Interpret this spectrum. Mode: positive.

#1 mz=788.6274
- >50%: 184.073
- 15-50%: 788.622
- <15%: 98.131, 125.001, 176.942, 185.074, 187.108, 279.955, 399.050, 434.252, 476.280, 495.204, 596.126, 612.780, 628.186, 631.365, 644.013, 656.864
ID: Likely the lipid SM 38:3;O3 (C43H83N2O7P, [M+NH4]+). tR 5.8 min.
Assigned peaks: 125.001 C2H6O4P+ | 184.073 C5H15NO4P+ | 788.622 C43H87N3O7P+ precursor

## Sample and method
Sample origin: Homo sapiens
MS platform: impact
Preparation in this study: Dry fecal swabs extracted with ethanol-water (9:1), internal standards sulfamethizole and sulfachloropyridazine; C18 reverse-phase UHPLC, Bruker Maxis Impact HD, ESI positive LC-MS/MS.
Extract: ethanol-water (9:1)
Material: feces
Clinical group: healthy
Time: day 12
Method: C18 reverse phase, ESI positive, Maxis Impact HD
Study: Malawi Legume Study
